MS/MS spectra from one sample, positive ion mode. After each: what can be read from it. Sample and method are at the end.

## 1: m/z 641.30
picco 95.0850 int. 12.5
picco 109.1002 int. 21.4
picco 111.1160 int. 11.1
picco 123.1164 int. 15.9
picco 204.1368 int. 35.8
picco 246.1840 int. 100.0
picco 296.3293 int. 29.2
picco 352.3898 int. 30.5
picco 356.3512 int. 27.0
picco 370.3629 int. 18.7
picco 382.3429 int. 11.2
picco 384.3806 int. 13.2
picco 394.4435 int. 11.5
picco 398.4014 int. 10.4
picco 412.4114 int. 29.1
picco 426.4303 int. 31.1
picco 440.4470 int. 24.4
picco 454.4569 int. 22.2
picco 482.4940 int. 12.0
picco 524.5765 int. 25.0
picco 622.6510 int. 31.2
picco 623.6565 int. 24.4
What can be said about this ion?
Low-mass fragments fit 123.1164 C9H15+, 111.1160 C8H15+, 109.1002 C8H13+, 95.0850 C7H11+. RT = 67.2 min

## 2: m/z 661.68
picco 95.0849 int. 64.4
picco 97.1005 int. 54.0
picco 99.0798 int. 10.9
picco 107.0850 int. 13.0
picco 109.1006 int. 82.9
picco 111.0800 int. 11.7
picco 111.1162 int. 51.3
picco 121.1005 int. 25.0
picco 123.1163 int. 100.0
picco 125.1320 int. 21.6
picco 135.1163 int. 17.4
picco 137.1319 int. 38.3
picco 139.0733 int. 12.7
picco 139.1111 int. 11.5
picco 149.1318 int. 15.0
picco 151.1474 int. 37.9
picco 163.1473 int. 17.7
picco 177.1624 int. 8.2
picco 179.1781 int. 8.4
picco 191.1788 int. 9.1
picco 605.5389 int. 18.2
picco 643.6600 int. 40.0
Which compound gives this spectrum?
Low-mass fragments fit 163.1473 C12H19+, 151.1474 C11H19+, 149.1318 C11H17+, 137.1319 C10H17+, 135.1163 C10H15+, 125.1320 C9H17+, 123.1163 C9H15+, 121.1005 C9H13+, 111.1162 C8H15+, 109.1006 C8H13+, 107.0850 C8H11+, 97.1005 C7H13+, 95.0849 C7H11+. RT = 67.3 min

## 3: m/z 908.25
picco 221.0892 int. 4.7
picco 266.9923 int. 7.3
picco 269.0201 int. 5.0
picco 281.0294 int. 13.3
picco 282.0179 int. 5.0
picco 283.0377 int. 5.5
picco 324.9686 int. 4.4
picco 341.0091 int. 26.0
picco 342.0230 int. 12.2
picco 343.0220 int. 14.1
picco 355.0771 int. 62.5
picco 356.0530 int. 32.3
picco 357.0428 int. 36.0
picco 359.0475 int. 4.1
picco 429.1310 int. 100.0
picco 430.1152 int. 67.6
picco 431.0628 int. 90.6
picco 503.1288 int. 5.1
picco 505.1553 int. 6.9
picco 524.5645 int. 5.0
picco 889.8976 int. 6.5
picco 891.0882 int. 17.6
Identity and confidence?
Reads as siloxane background ion. A better scan would help confirm this. Confidence 0.93. RT = 67.3 min

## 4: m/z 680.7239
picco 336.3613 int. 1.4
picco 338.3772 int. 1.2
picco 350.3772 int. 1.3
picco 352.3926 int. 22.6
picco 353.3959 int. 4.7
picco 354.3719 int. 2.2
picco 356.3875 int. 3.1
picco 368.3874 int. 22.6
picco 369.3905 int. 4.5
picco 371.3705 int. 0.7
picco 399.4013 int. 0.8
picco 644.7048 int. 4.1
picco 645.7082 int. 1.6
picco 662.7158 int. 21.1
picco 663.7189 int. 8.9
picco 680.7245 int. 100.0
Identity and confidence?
Reads as inorganic or metal-containing ion. A better scan would help confirm this. Confidence 0.74. RT = 67.5 min

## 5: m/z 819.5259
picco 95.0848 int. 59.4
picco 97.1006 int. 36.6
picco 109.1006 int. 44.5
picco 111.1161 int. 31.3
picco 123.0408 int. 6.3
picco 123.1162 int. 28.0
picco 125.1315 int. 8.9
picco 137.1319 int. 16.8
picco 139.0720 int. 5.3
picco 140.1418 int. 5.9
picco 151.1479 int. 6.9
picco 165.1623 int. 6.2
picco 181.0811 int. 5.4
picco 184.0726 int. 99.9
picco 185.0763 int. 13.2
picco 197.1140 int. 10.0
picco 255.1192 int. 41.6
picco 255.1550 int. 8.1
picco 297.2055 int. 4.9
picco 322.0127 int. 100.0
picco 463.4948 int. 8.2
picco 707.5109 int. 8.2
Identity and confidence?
Low-mass fragments fit 165.1623 C12H21+, 151.1479 C11H19+, 140.1418 C9H18N+, 137.1319 C10H17+, 125.1315 C9H17+, 123.1162 C9H15+, 111.1161 C8H15+, 109.1006 C8H13+, 97.1006 C7H13+, 95.0848 C7H11+. RT = 67.5 min

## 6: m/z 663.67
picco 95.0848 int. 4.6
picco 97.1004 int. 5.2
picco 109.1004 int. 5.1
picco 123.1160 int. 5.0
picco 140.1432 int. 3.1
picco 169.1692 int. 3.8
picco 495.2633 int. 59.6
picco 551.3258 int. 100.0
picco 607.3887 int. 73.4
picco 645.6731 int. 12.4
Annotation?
Low-mass fragments fit 109.1004 C8H13+, 97.1004 C7H13+. RT = 67.6 min

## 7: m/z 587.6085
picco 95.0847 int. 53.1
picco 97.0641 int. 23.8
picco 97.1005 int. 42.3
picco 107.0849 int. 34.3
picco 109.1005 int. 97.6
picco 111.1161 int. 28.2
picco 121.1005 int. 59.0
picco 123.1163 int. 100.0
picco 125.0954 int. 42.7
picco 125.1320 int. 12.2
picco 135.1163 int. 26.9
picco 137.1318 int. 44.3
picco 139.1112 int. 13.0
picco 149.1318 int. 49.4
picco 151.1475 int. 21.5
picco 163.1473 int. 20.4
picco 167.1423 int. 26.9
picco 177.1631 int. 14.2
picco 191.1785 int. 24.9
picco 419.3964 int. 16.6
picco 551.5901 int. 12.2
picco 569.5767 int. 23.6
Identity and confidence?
Low-mass fragments fit 163.1473 C12H19+, 151.1475 C11H19+, 149.1318 C11H17+, 137.1318 C10H17+, 135.1163 C10H15+, 125.1320 C9H17+, 123.1163 C9H15+, 121.1005 C9H13+, 111.1161 C8H15+, 109.1005 C8H13+, 107.0849 C8H11+, 97.1005 C7H13+, 95.0847 C7H11+. RT = 67.6 min

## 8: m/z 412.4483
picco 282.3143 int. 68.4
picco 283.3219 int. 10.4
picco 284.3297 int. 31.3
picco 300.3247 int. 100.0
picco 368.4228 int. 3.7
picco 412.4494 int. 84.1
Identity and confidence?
Unknown. RT = 67.6 min

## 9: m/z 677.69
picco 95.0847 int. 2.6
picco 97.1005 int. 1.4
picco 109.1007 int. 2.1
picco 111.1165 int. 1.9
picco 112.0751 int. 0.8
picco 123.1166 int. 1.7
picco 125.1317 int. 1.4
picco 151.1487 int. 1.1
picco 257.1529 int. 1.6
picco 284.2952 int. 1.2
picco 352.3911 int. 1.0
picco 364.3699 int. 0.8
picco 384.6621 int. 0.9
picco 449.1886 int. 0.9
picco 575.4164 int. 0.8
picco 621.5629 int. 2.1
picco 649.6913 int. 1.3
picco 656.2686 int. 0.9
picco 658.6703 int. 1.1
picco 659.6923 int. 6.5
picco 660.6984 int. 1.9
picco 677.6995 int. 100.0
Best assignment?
Low-mass fragments fit 125.1317 C9H17+, 123.1166 C9H15+, 111.1165 C8H15+, 109.1007 C8H13+, 97.1005 C7H13+, 95.0847 C7H11+. RT = 67.8 min

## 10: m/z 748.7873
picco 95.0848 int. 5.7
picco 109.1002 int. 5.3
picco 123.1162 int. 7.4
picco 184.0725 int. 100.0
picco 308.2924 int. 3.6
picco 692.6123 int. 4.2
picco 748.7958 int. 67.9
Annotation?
Low-mass fragments fit 123.1162 C9H15+, 109.1002 C8H13+, 95.0848 C7H11+. RT = 67.8 min

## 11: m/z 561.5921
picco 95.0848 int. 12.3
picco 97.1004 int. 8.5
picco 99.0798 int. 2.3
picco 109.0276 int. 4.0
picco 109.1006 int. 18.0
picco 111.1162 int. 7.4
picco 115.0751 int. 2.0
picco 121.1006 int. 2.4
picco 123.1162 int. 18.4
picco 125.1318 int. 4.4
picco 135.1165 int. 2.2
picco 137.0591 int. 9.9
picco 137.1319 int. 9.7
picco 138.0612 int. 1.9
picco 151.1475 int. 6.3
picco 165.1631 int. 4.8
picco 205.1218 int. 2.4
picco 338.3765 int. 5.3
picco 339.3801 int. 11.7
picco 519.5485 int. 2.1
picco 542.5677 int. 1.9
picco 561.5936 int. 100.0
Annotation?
Low-mass fragments fit 165.1631 C12H21+, 151.1475 C11H19+, 137.1319 C10H17+, 135.1165 C10H15+, 125.1318 C9H17+, 123.1162 C9H15+, 121.1006 C9H13+, 115.0751 C6H11O2+, 111.1162 C8H15+, 109.1006 C8H13+, 97.1004 C7H13+, 95.0848 C7H11+. RT = 67.8 min

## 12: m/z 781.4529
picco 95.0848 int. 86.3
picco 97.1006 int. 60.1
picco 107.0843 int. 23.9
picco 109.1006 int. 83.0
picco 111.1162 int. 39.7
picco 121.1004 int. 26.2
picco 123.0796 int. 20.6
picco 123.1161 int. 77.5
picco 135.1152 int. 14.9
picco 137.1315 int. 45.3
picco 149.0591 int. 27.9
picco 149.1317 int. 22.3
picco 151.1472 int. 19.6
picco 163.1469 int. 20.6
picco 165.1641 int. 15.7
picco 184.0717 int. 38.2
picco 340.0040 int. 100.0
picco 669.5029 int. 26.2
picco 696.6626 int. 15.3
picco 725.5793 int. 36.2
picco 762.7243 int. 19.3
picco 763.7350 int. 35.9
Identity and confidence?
Low-mass fragments fit 163.1469 C12H19+, 151.1472 C11H19+, 149.1317 C11H17+, 137.1315 C10H17+, 123.1161 C9H15+, 121.1004 C9H13+, 111.1162 C8H15+, 109.1006 C8H13+, 107.0843 C8H11+, 97.1006 C7H13+, 95.0848 C7H11+. RT = 67.8 min

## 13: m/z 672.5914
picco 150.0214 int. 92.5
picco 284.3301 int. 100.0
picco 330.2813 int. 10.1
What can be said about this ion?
Unassigned. RT = 67.9 min

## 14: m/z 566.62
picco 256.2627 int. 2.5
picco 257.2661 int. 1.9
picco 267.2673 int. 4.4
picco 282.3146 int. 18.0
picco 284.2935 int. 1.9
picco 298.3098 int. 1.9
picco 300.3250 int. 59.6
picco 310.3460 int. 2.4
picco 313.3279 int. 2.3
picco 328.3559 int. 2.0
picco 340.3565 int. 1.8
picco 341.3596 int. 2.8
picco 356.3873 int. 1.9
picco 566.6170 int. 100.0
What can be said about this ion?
Unassigned. RT = 68.0 min

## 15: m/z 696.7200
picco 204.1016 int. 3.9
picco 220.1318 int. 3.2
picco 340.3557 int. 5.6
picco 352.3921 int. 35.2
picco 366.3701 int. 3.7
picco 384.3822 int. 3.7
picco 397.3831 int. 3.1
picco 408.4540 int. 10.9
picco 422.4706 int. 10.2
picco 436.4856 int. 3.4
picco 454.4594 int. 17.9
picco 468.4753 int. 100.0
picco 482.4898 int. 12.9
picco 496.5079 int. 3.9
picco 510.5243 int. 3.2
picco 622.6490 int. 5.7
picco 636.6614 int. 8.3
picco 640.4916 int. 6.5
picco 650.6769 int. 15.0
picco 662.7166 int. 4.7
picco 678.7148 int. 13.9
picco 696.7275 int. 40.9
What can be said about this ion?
Not annotated. RT = 68.1 min

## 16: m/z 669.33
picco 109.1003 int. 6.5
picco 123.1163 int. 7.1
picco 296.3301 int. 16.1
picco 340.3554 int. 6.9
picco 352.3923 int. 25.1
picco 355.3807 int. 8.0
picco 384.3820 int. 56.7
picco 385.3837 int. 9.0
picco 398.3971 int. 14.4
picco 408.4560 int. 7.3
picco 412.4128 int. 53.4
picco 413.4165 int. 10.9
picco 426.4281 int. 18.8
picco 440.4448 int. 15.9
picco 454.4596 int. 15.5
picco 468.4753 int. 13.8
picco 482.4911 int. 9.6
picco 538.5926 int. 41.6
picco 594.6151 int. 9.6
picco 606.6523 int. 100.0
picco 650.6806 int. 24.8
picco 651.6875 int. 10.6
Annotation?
Low-mass fragments fit 123.1163 C9H15+, 109.1003 C8H13+. RT = 68.1 min

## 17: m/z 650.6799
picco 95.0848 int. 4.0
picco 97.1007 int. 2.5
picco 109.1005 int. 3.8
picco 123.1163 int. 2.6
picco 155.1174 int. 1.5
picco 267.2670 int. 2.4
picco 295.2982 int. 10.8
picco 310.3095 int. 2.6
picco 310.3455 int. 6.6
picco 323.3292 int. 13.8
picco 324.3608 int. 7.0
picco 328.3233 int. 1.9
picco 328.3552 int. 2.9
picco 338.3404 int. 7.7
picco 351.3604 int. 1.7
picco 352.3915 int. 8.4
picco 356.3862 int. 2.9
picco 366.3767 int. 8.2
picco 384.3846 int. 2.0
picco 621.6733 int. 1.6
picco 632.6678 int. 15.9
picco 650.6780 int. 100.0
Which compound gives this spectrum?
Low-mass fragments fit 155.1174 C8H15N2O+, 123.1163 C9H15+, 109.1005 C8H13+, 97.1007 C7H13+, 95.0848 C7H11+. RT = 68.1 min

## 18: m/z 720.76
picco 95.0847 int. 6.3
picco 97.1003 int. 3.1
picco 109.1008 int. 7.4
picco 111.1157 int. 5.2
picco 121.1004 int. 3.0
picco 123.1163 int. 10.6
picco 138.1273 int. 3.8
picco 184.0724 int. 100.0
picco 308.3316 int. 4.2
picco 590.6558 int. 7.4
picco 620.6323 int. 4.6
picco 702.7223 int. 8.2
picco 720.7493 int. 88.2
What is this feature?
Low-mass fragments fit 123.1163 C9H15+, 111.1157 C8H15+, 109.1008 C8H13+, 95.0847 C7H11+. RT = 68.2 min

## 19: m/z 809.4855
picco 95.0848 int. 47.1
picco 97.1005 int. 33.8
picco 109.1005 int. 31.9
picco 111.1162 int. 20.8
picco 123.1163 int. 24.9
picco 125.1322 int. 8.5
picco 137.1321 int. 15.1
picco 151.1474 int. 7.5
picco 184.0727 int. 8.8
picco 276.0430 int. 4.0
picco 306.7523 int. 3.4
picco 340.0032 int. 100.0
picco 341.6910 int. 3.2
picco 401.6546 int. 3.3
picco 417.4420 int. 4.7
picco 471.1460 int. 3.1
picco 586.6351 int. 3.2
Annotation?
Low-mass fragments fit 151.1474 C11H19+, 137.1321 C10H17+, 125.1322 C9H17+, 123.1163 C9H15+, 111.1162 C8H15+, 109.1005 C8H13+, 97.1005 C7H13+, 95.0848 C7H11+. RT = 68.2 min

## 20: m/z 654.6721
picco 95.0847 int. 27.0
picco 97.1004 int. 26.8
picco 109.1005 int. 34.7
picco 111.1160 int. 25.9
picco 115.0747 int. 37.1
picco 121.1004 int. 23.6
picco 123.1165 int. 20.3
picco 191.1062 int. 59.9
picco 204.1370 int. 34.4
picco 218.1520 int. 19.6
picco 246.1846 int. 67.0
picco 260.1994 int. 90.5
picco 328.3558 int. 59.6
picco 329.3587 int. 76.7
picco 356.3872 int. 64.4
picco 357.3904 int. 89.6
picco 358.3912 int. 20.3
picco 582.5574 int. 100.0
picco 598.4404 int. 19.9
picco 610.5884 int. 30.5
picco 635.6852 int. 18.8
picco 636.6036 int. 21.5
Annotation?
Low-mass fragments fit 123.1165 C9H15+, 121.1004 C9H13+, 111.1160 C8H15+, 109.1005 C8H13+, 97.1004 C7H13+, 95.0847 C7H11+. RT = 68.2 min

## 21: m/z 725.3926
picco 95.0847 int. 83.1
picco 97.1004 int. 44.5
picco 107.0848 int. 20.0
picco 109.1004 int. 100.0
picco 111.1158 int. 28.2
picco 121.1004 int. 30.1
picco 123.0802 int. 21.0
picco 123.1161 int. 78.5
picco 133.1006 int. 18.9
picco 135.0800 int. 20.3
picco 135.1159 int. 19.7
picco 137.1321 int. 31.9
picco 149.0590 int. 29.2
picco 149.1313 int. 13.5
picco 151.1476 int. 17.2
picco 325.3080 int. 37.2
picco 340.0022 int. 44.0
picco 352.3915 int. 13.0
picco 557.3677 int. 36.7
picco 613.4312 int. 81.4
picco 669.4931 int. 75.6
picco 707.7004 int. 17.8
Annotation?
Low-mass fragments fit 151.1476 C11H19+, 149.1313 C11H17+, 137.1321 C10H17+, 135.1159 C10H15+, 133.1006 C10H13+, 123.1161 C9H15+, 123.0802 C8H11O+, 121.1004 C9H13+, 111.1158 C8H15+, 109.1004 C8H13+, 107.0848 C8H11+, 97.1004 C7H13+, 95.0847 C7H11+. RT = 68.2 min

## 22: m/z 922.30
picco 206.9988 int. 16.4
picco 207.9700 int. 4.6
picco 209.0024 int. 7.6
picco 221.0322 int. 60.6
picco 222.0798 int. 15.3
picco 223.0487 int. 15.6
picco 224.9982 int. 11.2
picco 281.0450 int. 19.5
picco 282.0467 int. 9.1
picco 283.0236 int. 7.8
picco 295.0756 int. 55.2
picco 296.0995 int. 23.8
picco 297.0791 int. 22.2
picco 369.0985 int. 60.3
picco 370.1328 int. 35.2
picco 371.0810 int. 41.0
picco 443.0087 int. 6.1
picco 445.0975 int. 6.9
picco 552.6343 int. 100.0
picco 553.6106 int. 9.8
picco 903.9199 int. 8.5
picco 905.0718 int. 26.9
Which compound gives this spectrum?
Reads as siloxane background ion. A better scan would help confirm this. Confidence 0.93. RT = 68.3 min

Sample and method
Organism: Homo sapiens
Mass spectrometer: LTQ Orbitrap Velos
Time: 48 h
Treatment: icMERS-CoV infection
Extract: MPLEx chloroform phase (lipids)
Material: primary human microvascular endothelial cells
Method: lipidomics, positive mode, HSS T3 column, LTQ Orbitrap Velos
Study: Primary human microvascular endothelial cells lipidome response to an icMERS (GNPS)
